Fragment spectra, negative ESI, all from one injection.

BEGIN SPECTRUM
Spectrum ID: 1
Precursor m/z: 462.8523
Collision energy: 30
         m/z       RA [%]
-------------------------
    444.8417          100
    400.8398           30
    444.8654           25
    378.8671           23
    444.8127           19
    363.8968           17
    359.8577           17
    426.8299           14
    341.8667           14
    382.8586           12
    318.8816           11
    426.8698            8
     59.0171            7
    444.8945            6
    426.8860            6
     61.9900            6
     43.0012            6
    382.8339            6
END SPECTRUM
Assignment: Mass differences fit H2O to 444.8417, 2 H2O to 426.8299. No formula scored well. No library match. RT 10.0 min.

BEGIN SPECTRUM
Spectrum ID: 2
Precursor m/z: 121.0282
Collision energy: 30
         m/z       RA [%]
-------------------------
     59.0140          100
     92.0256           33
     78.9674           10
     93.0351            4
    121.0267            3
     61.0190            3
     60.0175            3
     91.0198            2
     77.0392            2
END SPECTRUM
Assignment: Small ions: 59.0140 C2H3O2-. Ranked ion formulas (unconfirmed): C7H5O2-, score 0.85. Top candidate: [M-H]- of C7H6O2. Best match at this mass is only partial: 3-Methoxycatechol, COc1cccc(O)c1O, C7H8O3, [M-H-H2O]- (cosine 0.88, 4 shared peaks). RT 10.1 min.

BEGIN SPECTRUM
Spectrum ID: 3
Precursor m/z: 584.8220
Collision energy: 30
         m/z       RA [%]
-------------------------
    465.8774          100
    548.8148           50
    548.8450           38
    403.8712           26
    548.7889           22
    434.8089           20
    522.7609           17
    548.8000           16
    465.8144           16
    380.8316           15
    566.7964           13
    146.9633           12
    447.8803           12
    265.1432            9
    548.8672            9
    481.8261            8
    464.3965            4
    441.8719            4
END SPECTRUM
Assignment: Mass differences fit HCl to 548.8450, 2 H2O to 548.8000. No formula scored well. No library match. RT 10.8 min.

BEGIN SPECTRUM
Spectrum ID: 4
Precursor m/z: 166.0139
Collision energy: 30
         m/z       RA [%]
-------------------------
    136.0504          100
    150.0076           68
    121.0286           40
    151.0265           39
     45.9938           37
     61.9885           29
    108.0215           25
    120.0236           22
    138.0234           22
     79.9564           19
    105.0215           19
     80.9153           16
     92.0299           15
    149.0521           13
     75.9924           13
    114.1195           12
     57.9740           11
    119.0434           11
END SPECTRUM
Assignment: Composition C7H4NO4-; not identified further. A better scan would help confirm this. Much of the strong signal is not assigned to this ion. The spectrum may be mixed. RT 11.1 min.

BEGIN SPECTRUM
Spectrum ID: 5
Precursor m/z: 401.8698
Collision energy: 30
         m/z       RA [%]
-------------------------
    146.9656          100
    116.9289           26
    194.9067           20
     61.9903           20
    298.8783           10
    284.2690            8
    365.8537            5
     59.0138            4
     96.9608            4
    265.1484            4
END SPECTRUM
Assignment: Likely inorganic or metal-containing ion. Confidence 0.80. The spectrum may be mixed. RT 10.9 min.

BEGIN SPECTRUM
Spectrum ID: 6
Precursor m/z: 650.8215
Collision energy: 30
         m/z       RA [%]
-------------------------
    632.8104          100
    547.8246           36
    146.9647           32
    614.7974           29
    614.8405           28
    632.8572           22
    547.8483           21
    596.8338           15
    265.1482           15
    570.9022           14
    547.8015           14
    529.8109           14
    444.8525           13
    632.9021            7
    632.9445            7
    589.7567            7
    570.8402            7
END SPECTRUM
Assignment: Mass differences fit H2O to 632.8104, 2 H2O to 614.7974. No formula scored well. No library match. RT 10.5 min.

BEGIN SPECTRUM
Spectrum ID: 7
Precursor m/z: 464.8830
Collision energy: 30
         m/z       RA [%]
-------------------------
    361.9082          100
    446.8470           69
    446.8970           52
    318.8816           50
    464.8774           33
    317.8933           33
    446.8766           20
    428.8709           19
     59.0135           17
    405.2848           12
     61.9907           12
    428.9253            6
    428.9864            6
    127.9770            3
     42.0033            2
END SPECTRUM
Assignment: Mass differences fit H2O to 446.8766. Small ions: 59.0135 C2H3O2-. No formula scored well. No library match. RT 10.1 min.

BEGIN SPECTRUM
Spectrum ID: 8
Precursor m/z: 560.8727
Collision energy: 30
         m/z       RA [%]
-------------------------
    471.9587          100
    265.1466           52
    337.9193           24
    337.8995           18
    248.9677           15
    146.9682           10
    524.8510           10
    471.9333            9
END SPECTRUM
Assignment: Likely inorganic or metal-containing ion. Confidence 0.80. RT 11.1 min.

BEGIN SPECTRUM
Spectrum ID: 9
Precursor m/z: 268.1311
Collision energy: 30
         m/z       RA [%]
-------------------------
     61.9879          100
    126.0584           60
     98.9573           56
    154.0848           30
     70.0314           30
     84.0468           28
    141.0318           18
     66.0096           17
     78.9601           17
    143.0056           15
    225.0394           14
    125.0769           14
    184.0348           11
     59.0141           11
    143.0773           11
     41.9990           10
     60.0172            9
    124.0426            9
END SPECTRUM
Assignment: Small ions: 84.0468 C4H6NO-, 70.0314 C3H4NO-, 59.0141 C2H3O2-. No formula scored well. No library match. RT 10.8 min.

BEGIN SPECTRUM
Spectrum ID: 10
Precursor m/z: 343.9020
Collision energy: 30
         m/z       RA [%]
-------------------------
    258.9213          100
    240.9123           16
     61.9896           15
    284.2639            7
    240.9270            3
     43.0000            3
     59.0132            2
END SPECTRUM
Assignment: Likely inorganic or metal-containing ion. Confidence 0.80. RT 10.1 min.

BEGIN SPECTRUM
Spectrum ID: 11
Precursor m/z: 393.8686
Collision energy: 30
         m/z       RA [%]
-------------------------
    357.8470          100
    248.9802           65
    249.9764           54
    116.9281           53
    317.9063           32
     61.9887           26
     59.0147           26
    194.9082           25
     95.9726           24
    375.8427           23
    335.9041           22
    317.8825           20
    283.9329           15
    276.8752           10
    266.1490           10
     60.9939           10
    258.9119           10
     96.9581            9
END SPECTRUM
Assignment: Mass differences fit 2 H2O to 357.8470. Small ions: 59.0147 C2H3O2-. No formula scored well. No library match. RT 10.4 min.

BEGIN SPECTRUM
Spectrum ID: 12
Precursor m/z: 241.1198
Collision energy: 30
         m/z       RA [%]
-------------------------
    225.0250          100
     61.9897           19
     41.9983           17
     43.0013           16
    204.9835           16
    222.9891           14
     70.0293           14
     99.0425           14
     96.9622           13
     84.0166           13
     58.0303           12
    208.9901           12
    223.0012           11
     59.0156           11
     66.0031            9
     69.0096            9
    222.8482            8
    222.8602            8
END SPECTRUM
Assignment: Small ions: 70.0293 C3H4NO-, 69.0096 C2HN2O-, 59.0156 C2H3O2-, 58.0303 C2H4NO-. No formula scored well. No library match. The spectrum may be mixed. RT 10.5 min.

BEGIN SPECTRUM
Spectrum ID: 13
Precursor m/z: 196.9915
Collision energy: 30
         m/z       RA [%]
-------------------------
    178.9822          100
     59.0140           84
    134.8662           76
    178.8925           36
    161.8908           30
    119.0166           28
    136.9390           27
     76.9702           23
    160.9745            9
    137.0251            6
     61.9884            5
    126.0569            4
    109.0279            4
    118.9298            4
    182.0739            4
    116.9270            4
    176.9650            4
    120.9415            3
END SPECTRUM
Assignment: Likely inorganic or metal-containing ion. Confidence 0.80. The spectrum may be mixed. RT 10.3 min.

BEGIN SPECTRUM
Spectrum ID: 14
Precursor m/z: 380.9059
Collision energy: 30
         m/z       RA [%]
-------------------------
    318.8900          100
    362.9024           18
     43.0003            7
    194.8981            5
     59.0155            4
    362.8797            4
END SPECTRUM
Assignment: Likely inorganic or metal-containing ion. Confidence 0.80. RT 11.1 min.

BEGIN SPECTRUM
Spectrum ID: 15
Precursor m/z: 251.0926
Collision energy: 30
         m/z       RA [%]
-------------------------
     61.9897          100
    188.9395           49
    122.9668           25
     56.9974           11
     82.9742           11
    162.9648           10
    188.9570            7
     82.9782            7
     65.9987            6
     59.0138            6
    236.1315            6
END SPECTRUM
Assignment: Small ions: 59.0138 C2H3O2-, 56.9974 C2HO2-. No formula scored well. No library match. The spectrum may be mixed. RT 10.7 min.

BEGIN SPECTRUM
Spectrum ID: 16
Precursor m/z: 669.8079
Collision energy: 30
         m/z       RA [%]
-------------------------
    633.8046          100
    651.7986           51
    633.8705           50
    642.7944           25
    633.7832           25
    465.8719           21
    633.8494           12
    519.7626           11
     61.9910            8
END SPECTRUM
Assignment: Mass differences fit H2O to 651.7986, HCN to 642.7944, 2 H2O to 633.7832. No formula scored well. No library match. RT 10.6 min.

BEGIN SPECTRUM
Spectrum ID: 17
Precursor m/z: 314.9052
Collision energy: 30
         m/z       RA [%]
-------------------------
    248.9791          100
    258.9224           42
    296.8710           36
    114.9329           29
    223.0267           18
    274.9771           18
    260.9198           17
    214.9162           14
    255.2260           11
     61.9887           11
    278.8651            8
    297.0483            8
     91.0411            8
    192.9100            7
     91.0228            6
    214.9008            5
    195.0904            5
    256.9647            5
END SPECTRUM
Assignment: Likely inorganic or metal-containing ion. Confidence 0.80. RT 10.5 min.

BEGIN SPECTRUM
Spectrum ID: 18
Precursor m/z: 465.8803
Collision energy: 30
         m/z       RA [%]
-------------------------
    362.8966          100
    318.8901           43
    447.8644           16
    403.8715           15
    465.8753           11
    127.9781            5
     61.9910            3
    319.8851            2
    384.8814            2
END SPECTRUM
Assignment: Likely inorganic or metal-containing ion. Confidence 0.80. RT 10.2 min.

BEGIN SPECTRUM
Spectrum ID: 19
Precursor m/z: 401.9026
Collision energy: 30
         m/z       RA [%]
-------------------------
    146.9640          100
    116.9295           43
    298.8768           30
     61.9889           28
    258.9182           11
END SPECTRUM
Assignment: Likely inorganic or metal-containing ion. Confidence 0.80. RT 11.1 min.

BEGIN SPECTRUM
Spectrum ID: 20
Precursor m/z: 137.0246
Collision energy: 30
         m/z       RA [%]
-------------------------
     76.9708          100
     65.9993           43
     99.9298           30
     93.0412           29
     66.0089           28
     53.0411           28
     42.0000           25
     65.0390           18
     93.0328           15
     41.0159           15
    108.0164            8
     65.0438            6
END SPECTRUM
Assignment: Likely formula C7H6O3 ([M-H]-, ion C7H5O3-). Much of the strong signal is not assigned to this ion. The spectrum may be mixed. RT 10.3 min.

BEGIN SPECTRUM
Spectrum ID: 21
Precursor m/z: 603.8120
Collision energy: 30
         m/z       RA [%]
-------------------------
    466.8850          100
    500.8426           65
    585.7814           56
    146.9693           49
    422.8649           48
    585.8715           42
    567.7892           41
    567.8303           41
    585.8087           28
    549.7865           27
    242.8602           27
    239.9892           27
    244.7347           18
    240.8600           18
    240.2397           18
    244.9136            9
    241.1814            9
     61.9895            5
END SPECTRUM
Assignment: Mass differences fit 2 H2O to 567.7892, 3 H2O to 549.7865. No formula scored well. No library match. RT 10.5 min.

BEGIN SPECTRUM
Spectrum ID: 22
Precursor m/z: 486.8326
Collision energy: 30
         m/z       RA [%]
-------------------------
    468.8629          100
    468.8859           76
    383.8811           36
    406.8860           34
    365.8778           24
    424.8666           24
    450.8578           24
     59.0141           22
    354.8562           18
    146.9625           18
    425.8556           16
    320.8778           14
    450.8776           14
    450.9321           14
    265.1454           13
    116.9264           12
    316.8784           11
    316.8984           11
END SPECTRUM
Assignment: Small ions: 59.0141 C2H3O2-. No formula scored well. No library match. The spectrum may be mixed. RT 10.4 min.

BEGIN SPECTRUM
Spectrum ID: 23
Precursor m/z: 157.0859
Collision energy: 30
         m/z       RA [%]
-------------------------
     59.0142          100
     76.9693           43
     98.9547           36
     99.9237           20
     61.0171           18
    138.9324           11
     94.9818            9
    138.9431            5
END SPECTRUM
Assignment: Tentative composition C8H13O3-. Much of the strong signal is not assigned to this ion. The spectrum may be mixed. RT 11.0 min.

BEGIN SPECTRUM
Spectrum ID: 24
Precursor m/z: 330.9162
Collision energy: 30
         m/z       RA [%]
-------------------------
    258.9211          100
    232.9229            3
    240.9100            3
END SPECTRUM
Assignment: Likely metal adduct ion. Confidence 0.61. RT 10.2 min.

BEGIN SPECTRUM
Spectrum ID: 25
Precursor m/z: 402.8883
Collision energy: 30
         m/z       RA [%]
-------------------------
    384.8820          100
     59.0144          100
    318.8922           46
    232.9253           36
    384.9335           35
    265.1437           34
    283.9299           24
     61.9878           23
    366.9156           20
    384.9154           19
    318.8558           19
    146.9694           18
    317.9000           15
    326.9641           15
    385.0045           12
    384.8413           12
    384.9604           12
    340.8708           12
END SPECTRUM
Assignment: Mass differences fit HCl to 366.9156. Small ions: 59.0144 C2H3O2-. No formula scored well. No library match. RT 10.3 min.

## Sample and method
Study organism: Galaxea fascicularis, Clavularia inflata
MS platform: ABI Sciex 6600 TripleTOF
Material: whole coral holobiont
Treatment: control (27 °C)
Time: 72 h
Method: HILIC, negative mode
Run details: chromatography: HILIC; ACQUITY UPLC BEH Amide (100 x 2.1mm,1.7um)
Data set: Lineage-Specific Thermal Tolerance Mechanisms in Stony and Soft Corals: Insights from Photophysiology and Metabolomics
